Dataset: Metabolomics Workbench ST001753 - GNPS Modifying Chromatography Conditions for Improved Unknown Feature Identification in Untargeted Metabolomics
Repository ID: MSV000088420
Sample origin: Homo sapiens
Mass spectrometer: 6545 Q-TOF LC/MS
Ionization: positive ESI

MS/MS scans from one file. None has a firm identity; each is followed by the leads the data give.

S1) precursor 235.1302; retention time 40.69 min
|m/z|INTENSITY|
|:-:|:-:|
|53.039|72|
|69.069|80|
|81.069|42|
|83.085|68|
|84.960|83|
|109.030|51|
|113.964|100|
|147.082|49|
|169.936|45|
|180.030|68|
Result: Small ions: 83.085 C6H11+, 81.069 C6H9+. No formula scored well. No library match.

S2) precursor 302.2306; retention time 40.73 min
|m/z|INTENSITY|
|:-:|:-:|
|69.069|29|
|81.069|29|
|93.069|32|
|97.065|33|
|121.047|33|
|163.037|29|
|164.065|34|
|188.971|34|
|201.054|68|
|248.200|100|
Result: Mass differences fit 3 H2O to 248.200. No formula scored well. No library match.

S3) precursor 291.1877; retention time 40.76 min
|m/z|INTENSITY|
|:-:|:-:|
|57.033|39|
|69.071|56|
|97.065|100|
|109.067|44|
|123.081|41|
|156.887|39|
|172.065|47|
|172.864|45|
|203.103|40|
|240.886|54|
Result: Small ions: 57.033 C3H5O+. No formula scored well. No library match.

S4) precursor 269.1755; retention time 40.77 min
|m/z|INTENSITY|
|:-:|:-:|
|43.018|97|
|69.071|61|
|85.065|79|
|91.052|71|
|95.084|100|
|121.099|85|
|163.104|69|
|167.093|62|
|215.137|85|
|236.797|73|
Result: Small ions: 85.065 C5H9O+, 43.018 C2H3O+. No formula scored well. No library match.

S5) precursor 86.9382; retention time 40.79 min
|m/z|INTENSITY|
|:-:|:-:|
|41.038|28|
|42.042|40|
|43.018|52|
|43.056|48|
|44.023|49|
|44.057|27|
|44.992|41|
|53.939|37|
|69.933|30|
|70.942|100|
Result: No formula scored well. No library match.

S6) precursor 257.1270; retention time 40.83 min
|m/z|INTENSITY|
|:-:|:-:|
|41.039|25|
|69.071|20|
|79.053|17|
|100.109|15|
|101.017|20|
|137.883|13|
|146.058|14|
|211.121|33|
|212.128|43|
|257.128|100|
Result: Mass differences fit CH2O2 to 211.121. Small ions: 41.039 C3H5+. No formula scored well. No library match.

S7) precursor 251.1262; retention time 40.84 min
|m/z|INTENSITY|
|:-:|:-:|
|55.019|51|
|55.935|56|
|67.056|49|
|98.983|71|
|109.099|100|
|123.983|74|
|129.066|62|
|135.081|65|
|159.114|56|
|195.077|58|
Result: Small ions: 135.081 C9H11O+, 129.066 C5H9N2O2+. No formula scored well. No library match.

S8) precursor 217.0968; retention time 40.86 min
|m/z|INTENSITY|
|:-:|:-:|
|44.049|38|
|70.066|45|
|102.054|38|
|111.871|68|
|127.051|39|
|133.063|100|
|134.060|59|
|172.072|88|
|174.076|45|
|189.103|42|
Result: Small ions: 44.049 C2H6N+. No formula scored well. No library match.

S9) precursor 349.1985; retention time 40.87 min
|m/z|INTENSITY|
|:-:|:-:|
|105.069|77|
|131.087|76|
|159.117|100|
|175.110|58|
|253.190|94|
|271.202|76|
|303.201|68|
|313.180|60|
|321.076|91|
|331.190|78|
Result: Small ions: 105.069 C8H9+. No formula scored well. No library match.

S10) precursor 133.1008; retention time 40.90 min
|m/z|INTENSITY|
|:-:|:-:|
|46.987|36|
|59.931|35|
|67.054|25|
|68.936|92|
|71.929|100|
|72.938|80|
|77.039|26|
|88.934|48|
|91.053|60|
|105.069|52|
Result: The ion is C10H13+. Some main peaks are unassigned, so the spectrum may be mixed.

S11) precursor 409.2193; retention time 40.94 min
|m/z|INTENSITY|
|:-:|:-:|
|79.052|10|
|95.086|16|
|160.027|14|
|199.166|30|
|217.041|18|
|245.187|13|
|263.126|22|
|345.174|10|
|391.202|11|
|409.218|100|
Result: Small ions: 95.086 C7H11+. No formula scored well. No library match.

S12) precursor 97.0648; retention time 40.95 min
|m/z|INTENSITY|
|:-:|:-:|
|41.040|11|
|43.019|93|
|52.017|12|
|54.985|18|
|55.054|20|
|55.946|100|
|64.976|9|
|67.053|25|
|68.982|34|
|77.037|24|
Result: Best ion formula, uncertain: C6H9O+. This spectrum alone may not be enough to confirm it. Some main peaks are unassigned, so the spectrum may be mixed.

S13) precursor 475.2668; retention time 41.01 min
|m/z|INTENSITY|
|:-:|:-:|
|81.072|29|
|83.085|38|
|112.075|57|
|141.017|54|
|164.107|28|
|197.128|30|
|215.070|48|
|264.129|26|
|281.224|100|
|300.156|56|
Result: Small ions: 112.075 C6H10NO+, 83.085 C6H11+. No formula scored well. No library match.

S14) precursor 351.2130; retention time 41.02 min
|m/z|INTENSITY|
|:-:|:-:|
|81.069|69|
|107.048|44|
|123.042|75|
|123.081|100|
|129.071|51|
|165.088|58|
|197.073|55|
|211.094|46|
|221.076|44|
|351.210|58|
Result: No formula scored well. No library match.

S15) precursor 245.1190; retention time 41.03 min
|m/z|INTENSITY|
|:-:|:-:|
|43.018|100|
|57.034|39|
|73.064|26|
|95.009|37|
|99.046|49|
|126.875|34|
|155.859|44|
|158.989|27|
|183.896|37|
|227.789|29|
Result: No formula scored well. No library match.

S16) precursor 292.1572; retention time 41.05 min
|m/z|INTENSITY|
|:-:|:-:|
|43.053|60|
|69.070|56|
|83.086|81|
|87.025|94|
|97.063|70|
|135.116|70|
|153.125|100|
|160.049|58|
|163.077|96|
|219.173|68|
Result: Small ions: 135.116 C10H15+, 83.086 C6H11+, 69.070 C5H9+. No formula scored well. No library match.

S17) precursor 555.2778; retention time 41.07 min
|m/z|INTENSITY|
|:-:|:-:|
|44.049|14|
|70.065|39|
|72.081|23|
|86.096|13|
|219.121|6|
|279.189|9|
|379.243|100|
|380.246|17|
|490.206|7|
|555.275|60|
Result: Small ions: 72.081 C4H10N+, 70.065 C4H8N+. No formula scored well. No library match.

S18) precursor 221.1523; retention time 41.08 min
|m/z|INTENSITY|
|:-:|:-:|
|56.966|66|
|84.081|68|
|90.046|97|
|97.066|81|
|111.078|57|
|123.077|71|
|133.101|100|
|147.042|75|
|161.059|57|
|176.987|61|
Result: Possibly a dimer of the ion at 111.078. Small ions: 133.101 C10H13+, 84.081 C5H10N+. No formula scored well. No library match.

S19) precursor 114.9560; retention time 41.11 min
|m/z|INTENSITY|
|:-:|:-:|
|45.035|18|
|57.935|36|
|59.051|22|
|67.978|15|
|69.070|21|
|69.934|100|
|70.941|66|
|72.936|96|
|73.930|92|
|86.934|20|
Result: Likely inorganic or metal-containing ion.

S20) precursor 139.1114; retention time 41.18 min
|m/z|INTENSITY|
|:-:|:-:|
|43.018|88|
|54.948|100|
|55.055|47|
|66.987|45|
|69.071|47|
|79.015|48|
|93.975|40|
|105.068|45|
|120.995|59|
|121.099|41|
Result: Best ion formula, uncertain: C9H15O+. This spectrum alone may not be enough to confirm it. Some main peaks are unassigned, so the spectrum may be mixed.

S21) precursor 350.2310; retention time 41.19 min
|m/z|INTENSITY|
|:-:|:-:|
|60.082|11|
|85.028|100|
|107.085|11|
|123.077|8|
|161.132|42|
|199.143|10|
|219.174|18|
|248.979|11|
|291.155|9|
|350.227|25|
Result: Small ions: 161.132 C12H17+, 85.028 C4H5O2+. No formula scored well. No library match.

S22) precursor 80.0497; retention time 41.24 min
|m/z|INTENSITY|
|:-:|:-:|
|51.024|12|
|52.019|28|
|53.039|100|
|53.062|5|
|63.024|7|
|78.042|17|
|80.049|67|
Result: Mass differences fit HCN to 53.039, C2H4 to 52.019. No formula scored well. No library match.

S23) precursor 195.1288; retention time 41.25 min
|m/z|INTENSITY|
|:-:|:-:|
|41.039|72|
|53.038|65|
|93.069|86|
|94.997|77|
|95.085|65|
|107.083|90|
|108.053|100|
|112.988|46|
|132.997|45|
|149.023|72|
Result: No formula scored well. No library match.

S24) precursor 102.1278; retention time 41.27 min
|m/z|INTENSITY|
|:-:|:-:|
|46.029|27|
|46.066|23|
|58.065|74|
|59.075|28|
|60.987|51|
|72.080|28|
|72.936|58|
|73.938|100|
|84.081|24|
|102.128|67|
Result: Likely formula C6H15N ([M+H]+, ion C6H16N+). Some main peaks are unassigned, so the spectrum may be mixed.

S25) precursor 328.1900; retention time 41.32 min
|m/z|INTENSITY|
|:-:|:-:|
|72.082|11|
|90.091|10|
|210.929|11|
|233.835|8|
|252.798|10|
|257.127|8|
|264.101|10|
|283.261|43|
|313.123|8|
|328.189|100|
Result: No formula scored well. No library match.

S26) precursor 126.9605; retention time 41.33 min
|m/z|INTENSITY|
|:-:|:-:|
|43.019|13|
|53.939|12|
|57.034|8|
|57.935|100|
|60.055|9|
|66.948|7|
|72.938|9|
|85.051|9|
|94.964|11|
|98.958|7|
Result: Likely inorganic or metal-containing ion.

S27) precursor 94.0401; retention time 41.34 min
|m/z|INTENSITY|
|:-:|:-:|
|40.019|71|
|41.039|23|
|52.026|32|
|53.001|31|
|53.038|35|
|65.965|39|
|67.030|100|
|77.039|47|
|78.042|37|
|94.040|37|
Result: Best ion formula, uncertain: C4H4N3+. This spectrum alone may not be enough to confirm it. Some main peaks are unassigned, so the spectrum may be mixed.

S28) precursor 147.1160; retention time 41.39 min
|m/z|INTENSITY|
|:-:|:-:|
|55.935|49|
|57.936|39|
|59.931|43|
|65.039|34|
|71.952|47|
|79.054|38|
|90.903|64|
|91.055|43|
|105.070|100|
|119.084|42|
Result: Mass differences fit C2H4 to 119.084, C3H6 to 105.070, C5H8 to 79.054. Small ions: 105.070 C8H9+, 79.054 C6H7+. No formula scored well. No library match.

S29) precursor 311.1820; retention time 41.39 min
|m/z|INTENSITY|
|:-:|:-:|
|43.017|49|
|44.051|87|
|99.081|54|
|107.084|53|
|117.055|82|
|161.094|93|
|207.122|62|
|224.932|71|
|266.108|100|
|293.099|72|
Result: Small ions: 99.081 C6H11O+, 43.017 C2H3O+. No formula scored well. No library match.

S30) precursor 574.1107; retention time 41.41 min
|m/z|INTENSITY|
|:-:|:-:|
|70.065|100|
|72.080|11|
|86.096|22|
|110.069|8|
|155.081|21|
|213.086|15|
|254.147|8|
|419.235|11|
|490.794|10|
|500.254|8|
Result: Small ions: 86.096 C5H12N+, 72.080 C4H10N+, 70.065 C4H8N+. No formula scored well. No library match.

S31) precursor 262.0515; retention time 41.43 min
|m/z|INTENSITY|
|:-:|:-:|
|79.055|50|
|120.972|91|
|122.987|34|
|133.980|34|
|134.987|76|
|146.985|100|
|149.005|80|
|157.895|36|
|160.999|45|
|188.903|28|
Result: No formula scored well. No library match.

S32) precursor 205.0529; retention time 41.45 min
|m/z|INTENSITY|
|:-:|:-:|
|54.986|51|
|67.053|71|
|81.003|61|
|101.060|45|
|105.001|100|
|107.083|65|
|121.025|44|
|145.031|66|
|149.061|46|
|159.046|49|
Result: Best ion formula, uncertain: C8H13O4S+. Some main peaks are unassigned, so the spectrum may be mixed.

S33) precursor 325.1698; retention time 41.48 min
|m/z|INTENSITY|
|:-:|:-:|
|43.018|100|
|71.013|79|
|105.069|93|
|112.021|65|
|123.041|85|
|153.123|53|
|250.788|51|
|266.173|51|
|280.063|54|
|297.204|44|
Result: Small ions: 71.013 C3H3O2+, 43.018 C2H3O+. No formula scored well. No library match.

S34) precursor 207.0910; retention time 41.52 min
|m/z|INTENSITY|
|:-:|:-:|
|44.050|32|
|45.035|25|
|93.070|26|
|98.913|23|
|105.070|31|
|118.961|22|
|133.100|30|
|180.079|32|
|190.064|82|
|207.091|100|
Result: Mass differences fit NH3 to 190.064, HCN to 180.079. Small ions: 105.070 C8H9+. No formula scored well. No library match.
